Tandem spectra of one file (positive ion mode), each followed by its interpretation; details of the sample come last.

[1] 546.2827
STRONG (over 20%) | 184.073 [C5H15NO4P+],88.039 [C3H6NO2+],106.050 [C3H8NO3+],185.077
WEAK (up to 20%) | 86.096 [C5H12N+],361.272,98.984 [H4O4P+],67.054 [C5H7+],95.085 [C7H11+],60.045 [C2H6NO+],91.054 [C7H7+],81.070 [C6H9+],173.021 [C3H10O6P+],119.085 [C9H11+],203.179 [C15H23+],93.070 [C7H9+],79.054 [C6H7+],107.085 [C8H11+],131.085 [C10H11+],155.011,105.070,287.238,133.101,269.227
Call: A weak lead: LPS 20:4, C26H44NO9P, [M+H]+. Retention 6.0 min.

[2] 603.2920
STRONG (over 20%) | 155.010 [C3H8O5P+],287.237 [C20H31O+],269.226 [C20H29+],98.984 [H4O4P+],203.180 [C15H23+],361.274 [C23H37O3+],175.148 [C13H19+]
WEAK (up to 20%) | 105.070 [C8H9+],189.164 [C14H21+],133.102 [C10H13+],317.063 [C9H18O10P+],245.227 [C18H29+],95.085 [C7H11+],119.086 [C9H11+],185.132 [C14H17+],171.117 [C13H15+],93.070 [C7H9+],67.055 [C5H7+],81.070 [C6H9+],121.101 [C9H13+],199.147,131.085 [C10H11+],145.101 [C11H13+],135.116 [C10H15+],157.101 [C12H13+],161.133 [C12H17+],147.117 [C11H15+],187.148 [C14H19+]
Call: Tentative composition C29H48O11P+. Retention 5.9 min.

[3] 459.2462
STRONG (over 20%) | 459.249 [C21H41NaO7P+ precursor],146.982 [C2H5NaO4P+],313.272
WEAK (up to 20%) | 184.073 [C9H12O4+•],81.034 [C5H5O+],394.912,320.197 [C19H28O4+•],81.070 [C6H9+],102.992,69.070 [C5H9+]
Call: Composition C21H41NaO7P+; not identified further. A better scan would help confirm this. Retention 6.2 min.

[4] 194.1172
STRONG (over 20%) | 194.117 [C11H16NO2+ precursor],135.044 [C8H7O2+]
WEAK (up to 20%) | 58.066 [C3H8N+],107.049 [C7H7O+],71.952,111.968,148.977,112.966,129.980
Call: Tentatively (4-carboxyphenyl)methyl-trimethylazanium, C[N+](C)(C)Cc1ccc(C(=O)O)cc1 (C11H16NO2, [M]+). Retention 6.2 min.
Chance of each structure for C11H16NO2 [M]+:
(4-carboxyphenyl)methyl-trimethylazanium, C[N+](C)(C)Cc1ccc(C(=O)O)cc1: 0.57
(3-carboxyphenyl)methyl-trimethylazanium, C[N+](C)(C)Cc1cccc(C(=O)O)c1: 0.06
not listed: 0.37

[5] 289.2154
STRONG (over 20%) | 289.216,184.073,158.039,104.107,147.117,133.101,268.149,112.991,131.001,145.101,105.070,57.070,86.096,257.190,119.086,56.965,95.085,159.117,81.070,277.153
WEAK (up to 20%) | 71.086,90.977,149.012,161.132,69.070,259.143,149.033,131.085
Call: Neutral losses: CH4O to 257.190. Small ions: 161.132 C12H17+, 159.117 C12H15+, 147.117 C11H15+, 145.101 C11H13+, 133.101 C10H13+, 131.085 C10H11+, 119.086 C9H11+, 105.070 C8H9+, 95.085 C7H11+, 86.096 C5H12N+, 81.070 C6H9+, 71.086 C5H11+, 69.070 C5H9+, 57.070 C4H9+. No confident formula. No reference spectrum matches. Retention 6.2 min.

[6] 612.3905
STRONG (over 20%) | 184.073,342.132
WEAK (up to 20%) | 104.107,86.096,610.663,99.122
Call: Small ions: 104.107 C5H14NO+, 86.096 C5H12N+. No confident formula. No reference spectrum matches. Retention 5.9 min.

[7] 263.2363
STRONG (over 20%) | 263.236 [C18H31O+ precursor],95.085 [C7H11+],81.070 [C6H9+],109.101 [C8H13+],245.226 [C18H29+],67.055 [C5H7+],123.116 [C9H15+],121.101 [C9H13+],133.101 [C10H13+]
WEAK (up to 20%) | 83.085 [C6H11+],93.070 [C7H9+],107.086 [C8H11+],135.116 [C10H15+],161.132 [C12H17+],57.070 [C4H9+],119.085 [C9H11+],69.070 [C5H9+],147.117 [C11H15+],97.065 [C6H9O+],79.054 [C6H7+],175.148 [C13H19+],149.132 [C11H17+],91.054 [C7H7+],97.101 [C7H13+],105.070 [C8H9+],163.148 [C12H19+],137.132 [C10H17+],85.101 [C6H13+]
Call: Composition C18H31O+; not identified further. Likely class: Fatty Acyls. Retention 6.1 min.

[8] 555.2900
STRONG (over 20%) | 155.010 [C3H8O5P+],313.273 [C19H37O3+],98.984 [H4O4P+]
WEAK (up to 20%) | 71.086 [C5H11+],57.070 [C4H9+],109.101 [C8H13+],237.253,95.085 [C7H11+],366.030,81.049,194.992,89.009,78.939
Call: A weak lead: LPI 16:0, C25H49O12P, [M+H-H2O]+. Retention 6.1 min.

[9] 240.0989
STRONG (over 20%) | 240.099 [C8H19NO5P+ precursor],86.096 [C5H12N+],125.000 [C2H6O4P+],181.026 [C5H10O5P+]
WEAK (up to 20%) | 57.070 [C4H9+],184.073 [C5H15NO4P+],84.959,81.034,95.086,97.101
Call: Tentatively C[N+](C)(C)CCOP(=O)(O)OCCC=O or a related isomer (C8H19NO5P, [M]+). Likely class: Organic phosphoric acids and derivatives. Retention 6.1 min.
Chance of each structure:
Glycero-3-phosphocholine, C[N+](C)(C)CCOP(=O)([O-])OCC(O)CO as [M+H-H2O]+: 0.30
C[N+](C)(C)CCOP(=O)(O)OCCC=O as [M]+: 0.21
C[N+](C)(C)CCOP(=O)([O-])OCC1CO1 as [M+H]+: 0.06
2-oxopropyl 2-(trimethylazaniumyl)ethyl phosphate, CC(=O)COP(=O)([O-])OCC[N+](C)(C)C as [M]+: 0.06
not listed: 0.37

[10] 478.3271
STRONG (over 20%) | 478.328 [C24H49NO6P+ precursor],86.096 [C5H12N+],163.015 [C5H8O4P+]
WEAK (up to 20%) | 124.999 [C2H6O4P+],184.073 [C5H15NO4P+],419.255 [C21H40O6P+],337.274 [C21H37O3+],95.086 [C7H11+],81.070 [C6H9+],71.073,69.070,458.079,245.863,104.107,181.025,83.086,149.838,342.296,57.071,91.055
Call: Likely the lipid LPC 16:0 (C24H50NO7P, [M+H-H2O]+). Retention 6.1 min.

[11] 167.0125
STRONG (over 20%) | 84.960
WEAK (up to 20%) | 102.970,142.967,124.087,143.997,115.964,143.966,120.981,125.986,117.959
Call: Likely inorganic or metal-containing ion. Retention 6.1 min.

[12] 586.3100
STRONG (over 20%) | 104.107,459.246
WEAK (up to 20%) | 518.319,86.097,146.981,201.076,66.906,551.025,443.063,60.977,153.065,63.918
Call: Small ions: 104.107 C5H14NO+, 86.097 C5H12N+. Commonly read as 104.107 (choline), though other structures fit. No confident formula. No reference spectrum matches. Retention 6.2 min.

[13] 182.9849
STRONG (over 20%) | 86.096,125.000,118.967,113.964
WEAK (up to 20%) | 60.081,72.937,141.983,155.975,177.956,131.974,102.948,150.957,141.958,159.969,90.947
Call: Likely inorganic or metal-containing ion. Retention 6.1 min.

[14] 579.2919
STRONG (over 20%) | 155.010 [C3H8O5P+],337.273 [C21H37O3+],81.070 [C6H9+]
WEAK (up to 20%) | 95.086 [C7H11+],98.984 [H4O4P+],67.054 [C5H7+],263.236 [C18H31O+],104.107,245.225 [C18H29+],83.085 [C6H11+],109.101 [C8H13+],95.974,373.193,94.025
Call: Tentative composition C27H48O11P+. Retention 5.8 min.

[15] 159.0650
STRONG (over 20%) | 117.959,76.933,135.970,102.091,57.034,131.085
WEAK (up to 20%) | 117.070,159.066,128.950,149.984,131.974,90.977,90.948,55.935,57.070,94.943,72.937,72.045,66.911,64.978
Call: Tentative composition C7H11O4+. A better scan would help confirm this. Retention 6.3 min.

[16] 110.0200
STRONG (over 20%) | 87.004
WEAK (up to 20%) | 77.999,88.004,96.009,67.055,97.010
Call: Likely magnesium adduct ion: MgC2H4N3O+. A better scan would help confirm this. Retention 5.9 min.

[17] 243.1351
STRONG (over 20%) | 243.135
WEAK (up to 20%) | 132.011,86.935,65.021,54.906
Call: Composition C14H20NaO2+; not identified further. This ion alone may not settle the call. Retention 6.1 min.

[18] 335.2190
STRONG (over 20%) | 335.219 [C18H32NaO4+ precursor],89.060
WEAK (up to 20%) | 317.178,133.085,57.070 [C4H9+],289.884,107.926,85.101 [C6H13+],54.928,59.898
Call: Likely formula C18H32O4 ([M+Na]+, ion C18H32NaO4+). Retention 6.3 min.

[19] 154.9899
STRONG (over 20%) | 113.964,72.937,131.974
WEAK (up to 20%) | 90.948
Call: Likely inorganic or metal-containing ion. Retention 6.0 min.

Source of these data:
Species: Mus musculus
MS platform: Q Exactive
Preparation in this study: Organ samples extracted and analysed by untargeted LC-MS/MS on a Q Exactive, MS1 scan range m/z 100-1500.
This injection: material: heart; sex: female
Title: ABX 3D Mouse Plates 22-28
Accession: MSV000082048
